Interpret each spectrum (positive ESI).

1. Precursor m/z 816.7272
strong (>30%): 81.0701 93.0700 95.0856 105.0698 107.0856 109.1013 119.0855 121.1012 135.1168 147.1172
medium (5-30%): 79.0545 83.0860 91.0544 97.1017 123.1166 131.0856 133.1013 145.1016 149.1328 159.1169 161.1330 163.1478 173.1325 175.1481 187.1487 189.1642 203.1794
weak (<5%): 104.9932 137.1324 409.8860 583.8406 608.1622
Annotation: Small ions: 173.1325 C13H17+, 163.1478 C12H19+, 161.1330 C12H17+, 159.1169 C12H15+, 149.1328 C11H17+, 147.1172 C11H15+, 145.1016 C11H13+, 135.1168 C10H15+, 133.1013 C10H13+, 131.0856 C10H11+, 123.1166 C9H15+, 121.1012 C9H13+, 119.0855 C9H11+, 109.1013 C8H13+, 107.0856 C8H11+, 105.0698 C8H9+, 97.1017 C7H13+, 95.0856 C7H11+, 93.0700 C7H9+, 91.0544 C7H7+, 83.0860 C6H11+, 81.0701 C6H9+, 79.0545 C6H7+. Possible markers: 91.0544 (benzyl or tropylium). Elutes at 7.0 min.

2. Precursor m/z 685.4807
strong (>30%): 573.4870 [C37H65O4+]
medium (5-30%): 79.0544 [C6H7+] 81.0702 [C6H9+] 83.0859 [C6H11+] 85.1014 [C6H13+] 93.0701 [C7H9+] 95.0857 [C7H11+] 105.0701 [C8H9+] 107.0855 [C8H11+] 109.1013 [C8H13+] 121.1013 [C9H13+] 133.1011 [C10H13+] 135.1171 [C10H15+] 149.1332 [C11H17+] 169.0265 [C4H10O5P+] 175.1492 [C13H19+] 261.2207 [C18H29O+] 313.2729 [C19H37O3+] 317.2441
weak (<5%): 118.0170 118.0262 119.0849 [C9H11+] 362.4299
Annotation: Tentatively CCC=CCC=CCC=CCCCCCCCC(=O)OC(COC(=O)CCCCCCCCCCCCCCC)COP(=O)(O)OC or a related isomer (C38H69O8P, [M+H]+). Likely class: Glycerophospholipids. Estimated probability 0.56. Elutes at 7.0 min.
Chance of each structure for C38H69O8P [M+H]+: CCC=CCC=CCC=CCCCCCCCC(=O)OC(COC(=O)CCCCCCCCCCCCCCC)COP(=O)(O)OC: 0.56; CCC=CCC=CCC=CCCCCCCCC(=O)OCC(COP(=O)(O)OC)OC(=O)CCCCCCCCCCCCCCC (in silico): 0.05; other: 0.39

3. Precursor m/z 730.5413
strong (>30%): 81.0702 [C6H9+] 95.0858 [C7H11+] 573.4901 [C37H65O4+] 601.5191 [C39H69O4+]
medium (5-30%): 79.0545 [C6H7+] 83.0858 [C6H11+] 85.1015 [C6H13+] 91.0546 [C7H7+] 93.0700 [C7H9+] 97.1012 [C7H13+] 105.0700 [C8H9+] 107.0856 [C8H11+] 109.1015 [C8H13+] 113.0001 [CH6O4P+] 121.1014 [C9H13+] 123.1167 [C9H15+] 133.1013 [C10H13+] 135.1168 [C10H15+] 149.1328 [C11H17+] 169.0262 [C4H10O5P+]
weak (<5%): 113.1136 119.0854 [C9H11+] 130.0835 145.1013 [C11H13+] 162.9144 184.0732 222.9348 261.2205 340.7376 362.7312 680.5326
Annotation: Best ion formula, uncertain: C40H77NO8P+. Estimated probability 0.55. Elutes at 7.0 min.

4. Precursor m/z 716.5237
strong (>30%): 95.0857 [C7H11+] 573.4886 [C37H65O4+] 587.5025 [C38H67O4+]
medium (5-30%): 79.0546 [C6H7+] 81.0702 [C6H9+] 85.1015 [C6H13+] 93.0700 [C7H9+] 97.1014 [C7H13+] 109.1013 [C8H13+] 119.0857 [C9H11+] 121.1012 [C9H13+] 169.0261 [C4H10O5P+] 239.2325 368.8610 517.7656
weak (<5%): 80.0943 270.2764 292.1657
Annotation: Ion C39H75NO8P+, likely [M+NH4]+ of C39H71O8P; structure open. Likely class: Glycerophospholipids. Estimated probability 0.94. Elutes at 7.0 min.
Chance of each structure for C39H71O8P [M+NH4]+: CCC=CCC=CCC=CCCCCCCCC(=O)OC(COC(=O)CCCCCCCCCCCCCCC)COP(=O)(O)OCC: 0.30; CCC=CCC=CCC=CCCCCCCCCCC(=O)OC(COC(=O)CCCCCCCCCCCCC)COP(=O)(O)OCC: 0.05; CCC=CCC=CCC=CCCCCCCCC(=O)OCC(COP(=O)(O)OCC)OC(=O)CCCCCCCCCCCCCCC (in silico): 0.04; other: 0.61

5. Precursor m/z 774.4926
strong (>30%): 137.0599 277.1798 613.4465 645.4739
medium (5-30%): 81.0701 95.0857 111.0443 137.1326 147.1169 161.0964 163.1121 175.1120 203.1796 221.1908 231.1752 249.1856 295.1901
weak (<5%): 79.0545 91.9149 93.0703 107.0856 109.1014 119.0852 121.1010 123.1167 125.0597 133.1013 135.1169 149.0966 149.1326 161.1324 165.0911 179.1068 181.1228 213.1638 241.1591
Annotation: Small ions: 163.1121 C11H15O+, 147.1169 C11H15+, 137.1326 C10H17+, 111.0443 C6H7O2+, 95.0857 C7H11+, 81.0701 C6H9+. Elutes at 7.0 min.

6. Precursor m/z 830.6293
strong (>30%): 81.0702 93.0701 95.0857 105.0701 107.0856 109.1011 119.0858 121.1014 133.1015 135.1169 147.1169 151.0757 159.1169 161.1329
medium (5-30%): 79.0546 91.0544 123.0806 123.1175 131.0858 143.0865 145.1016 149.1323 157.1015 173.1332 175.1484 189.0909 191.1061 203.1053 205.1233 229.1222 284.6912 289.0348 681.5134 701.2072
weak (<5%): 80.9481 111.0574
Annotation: Small ions: 173.1332 C13H17+, 161.1329 C12H17+, 159.1169 C12H15+, 157.1015 C12H13+, 151.0757 C9H11O2+, 149.1323 C11H17+, 147.1169 C11H15+, 145.1016 C11H13+, 135.1169 C10H15+, 133.1015 C10H13+, 131.0858 C10H11+, 123.1175 C9H15+, 123.0806 C8H11O+, 121.1014 C9H13+, 119.0858 C9H11+, 109.1011 C8H13+, 107.0856 C8H11+, 105.0701 C8H9+, 95.0857 C7H11+, 93.0701 C7H9+, 91.0544 C7H7+, 81.0702 C6H9+, 79.0546 C6H7+. Possible markers: 91.0544 (benzyl or tropylium). Elutes at 7.0 min.

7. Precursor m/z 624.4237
strong (>30%): 95.0857 [C7H11+] 495.4045 [C30H55O5+]
medium (5-30%): 81.0701 [C6H9+] 147.1171 [C11H15+] 169.0259 [C4H10O5P+]
weak (<5%): 83.0857 [C6H11+] 85.0650 [C5H9O+] 85.1014 [C6H13+] 105.0700 109.1012 123.1173 165.1273 239.2383 451.7746 562.9945
Annotation: Best ion formula, uncertain: C31H63NO9P+. Estimated probability 0.54. Elutes at 7.0 min.

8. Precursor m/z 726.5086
strong (>30%): 597.4882
medium (5-30%): 79.0545 [C6H7+] 81.0701 [C6H9+] 91.0543 [C7H7+] 93.0700 [C7H9+] 95.0856 [C7H11+] 105.0701 [C8H9+] 107.0856 [C8H11+] 109.1013 [C8H13+] 119.0856 [C9H11+] 121.1012 [C9H13+] 123.1169 [C9H15+] 133.1012 [C10H13+] 135.1171 [C10H15+] 169.0259 [C4H10O5P+]
weak (<5%): 83.0858 [C6H11+] 97.1013 113.0002 [CH6O4P+] 131.0860 137.1326 145.1012 147.1167 [C11H15+] 149.1327 159.1170 161.1329 163.1480 173.1326 175.1483 261.2213 263.2383 317.2478 337.2736
Annotation: Tentatively CCC=CCC=CCC=CCCCCCCCC(=O)OC(COC(=O)CCCCCCCC=CCC=CCCCCC)COP(=O)(O)OC or a related isomer (C40H69O8P, [M+NH4]+). Likely class: Glycerophospholipids. Estimated probability 0.66. Elutes at 7.1 min.
Chance of each structure for C40H69O8P [M+NH4]+: CCC=CCC=CCC=CCCCCCCCC(=O)OC(COC(=O)CCCCCCCC=CCC=CCCCCC)COP(=O)(O)OC: 0.66; CCC=CCC=CCC=CCCCCCCCCCC(=O)OC(COC(=O)CCCCCCCC=CCC=CCCC)COP(=O)(O)OC: 0.04; other: 0.30

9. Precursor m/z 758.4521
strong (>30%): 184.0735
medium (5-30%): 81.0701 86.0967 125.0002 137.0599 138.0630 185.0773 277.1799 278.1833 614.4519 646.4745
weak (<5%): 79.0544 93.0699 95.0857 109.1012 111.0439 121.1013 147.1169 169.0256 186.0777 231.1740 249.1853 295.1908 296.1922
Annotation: Small ions: 86.0967 C5H12N+, 81.0701 C6H9+. Elutes at 7.1 min.

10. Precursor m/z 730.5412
strong (>30%): 573.4882 [C37H65O4+] 601.5193 [C39H69O4+]
medium (5-30%): 79.0545 [C6H7+] 81.0703 [C6H9+] 83.0856 [C6H11+] 85.1014 [C6H13+] 93.0702 [C7H9+] 95.0857 [C7H11+] 97.1016 [C7H13+] 107.0856 [C8H11+] 109.1011 [C8H13+] 121.1013 [C9H13+] 135.1170 [C10H15+] 169.0266 [C4H10O5P+]
weak (<5%): 87.9973 91.0544 97.0648 105.0701 119.0856 123.1172 131.0856 147.1161 261.2206 317.2482
Annotation: Best ion formula, uncertain: C40H77NO8P+. Estimated probability 0.55. Elutes at 7.1 min.

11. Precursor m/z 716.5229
strong (>30%): 95.0856 [C7H11+] 573.4871 [C37H65O4+] 587.5031 [C38H67O4+]
medium (5-30%): 79.0546 [C6H7+] 81.0701 [C6H9+] 83.0857 [C6H11+] 85.1014 [C6H13+] 93.0700 [C7H9+] 107.0857 [C8H11+] 109.1013 [C8H13+] 112.9998 [CH6O4P+] 121.1014 [C9H13+] 123.1168 [C9H15+] 133.1016 [C10H13+] 169.0265 [C4H10O5P+]
weak (<5%): 91.0548 92.0175 105.0700 [C8H9+] 165.1221 209.2151 629.9233
Annotation: Ion C39H75NO8P+, likely [M+NH4]+ of C39H71O8P; structure open. Estimated probability 0.95. Elutes at 7.1 min.
Chance of each structure for C39H71O8P [M+NH4]+: CCC=CCC=CCC=CCCCCCCCC(=O)OC(COC(=O)CCCCCCCCCCCCCCC)COP(=O)(O)OCC: 0.30; CCC=CCC=CCC=CCCCCCCCCCC(=O)OC(COC(=O)CCCCCCCCCCCCC)COP(=O)(O)OCC: 0.05; CCC=CCC=CCC=CCCCCCCCC(=O)OCC(COP(=O)(O)OCC)OC(=O)CCCCCCCCCCCCCCC (in silico): 0.04; other: 0.61

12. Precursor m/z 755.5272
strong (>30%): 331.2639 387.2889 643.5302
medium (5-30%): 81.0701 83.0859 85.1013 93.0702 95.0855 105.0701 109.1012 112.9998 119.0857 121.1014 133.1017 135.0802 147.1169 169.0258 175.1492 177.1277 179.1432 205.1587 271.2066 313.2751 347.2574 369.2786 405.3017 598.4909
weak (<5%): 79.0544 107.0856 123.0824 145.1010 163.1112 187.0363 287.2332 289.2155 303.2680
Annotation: Small ions: 147.1169 C11H15+, 135.0802 C9H11O+, 133.1017 C10H13+, 121.1014 C9H13+, 119.0857 C9H11+, 109.1012 C8H13+, 105.0701 C8H9+, 95.0855 C7H11+, 93.0702 C7H9+, 85.1013 C6H13+, 83.0859 C6H11+, 81.0701 C6H9+. Elutes at 7.1 min.

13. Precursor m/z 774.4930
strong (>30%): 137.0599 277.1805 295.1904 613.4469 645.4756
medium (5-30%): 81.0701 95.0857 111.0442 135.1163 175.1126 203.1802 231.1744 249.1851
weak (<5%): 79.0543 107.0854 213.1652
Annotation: Small ions: 137.0599 C8H9O2+, 111.0442 C6H7O2+, 95.0857 C7H11+, 81.0701 C6H9+. Elutes at 7.1 min.

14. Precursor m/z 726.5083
strong (>30%): 81.0701 [C6H9+] 597.4882
medium (5-30%): 79.0545 [C6H7+] 91.0542 [C7H7+] 93.0700 [C7H9+] 95.0856 [C7H11+] 105.0699 [C8H9+] 107.0856 [C8H11+] 109.1012 [C8H13+] 119.0854 [C9H11+] 121.1012 [C9H13+] 123.1168 [C9H15+] 133.1014 [C10H13+] 135.1170 [C10H15+] 149.1326 [C11H17+] 169.0258 [C4H10O5P+]
weak (<5%): 83.0859 [C6H11+] 113.0000 117.0701 131.0855 137.1326 145.1011 147.1172 [C11H15+] 161.1326 163.1484 175.1478 261.2210 263.2377 317.2477 335.2597 337.2742
Annotation: Tentatively CCC=CCC=CCC=CCCCCCCCC(=O)OC(COC(=O)CCCCCCCC=CCC=CCCCCC)COP(=O)(O)OC or a related isomer (C40H69O8P, [M+NH4]+). Estimated probability 0.66. Elutes at 7.2 min.
Chance of each structure for C40H69O8P [M+NH4]+: CCC=CCC=CCC=CCCCCCCCC(=O)OC(COC(=O)CCCCCCCC=CCC=CCCCCC)COP(=O)(O)OC: 0.66; CCC=CCC=CCC=CCCCCCCCCCC(=O)OC(COC(=O)CCCCCCCC=CCC=CCCC)COP(=O)(O)OC: 0.04; other: 0.30

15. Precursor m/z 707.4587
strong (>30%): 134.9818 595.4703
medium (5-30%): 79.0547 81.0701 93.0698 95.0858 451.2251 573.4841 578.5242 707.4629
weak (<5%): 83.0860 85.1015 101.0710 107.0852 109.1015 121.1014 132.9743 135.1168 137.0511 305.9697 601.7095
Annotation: Small ions: 95.0858 C7H11+, 93.0698 C7H9+, 81.0701 C6H9+, 79.0547 C6H7+. Elutes at 7.2 min.

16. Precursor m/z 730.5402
strong (>30%): 573.4866 [C37H65O4+] 601.5195 [C39H69O4+]
medium (5-30%): 79.0546 [C6H7+] 81.0701 [C6H9+] 85.1014 [C6H13+] 93.0701 [C7H9+] 95.0857 [C7H11+] 109.1012 [C8H13+] 121.1013 [C9H13+] 135.1173 [C10H15+] 169.0264 [C4H10O5P+]
weak (<5%): 83.0857 [C6H11+] 91.0545 97.1011 [C7H13+] 105.0700 107.0854 [C8H11+] 111.1171 113.0003 [CH6O4P+] 119.0857 [C9H11+] 123.1169 131.0859 133.1017 147.1168 159.1169 334.2185
Annotation: Best ion formula, uncertain: C40H77NO8P+. Estimated probability 0.55. Elutes at 7.2 min.

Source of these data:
Organism: Cucumis melo (melon)
Mass spectrometer: Q Exactive
Study design: Melon leaves were inoculated with Pseudomonas chlororaphis, Bacbacillus subtilis, a triple mutant, or combinations, to see how bacterization changes the leaf metabolome. Untreated leaves serve as controls, sampled 5 days after treatment.
Time: 5 days
Material: leaves
Treatment: co-inoculation Pseudomonas chlororaphis 1606 + Bacillus subtilis 3610
Title: bacterized leaves
Keywords: Leaves changes after bacterization
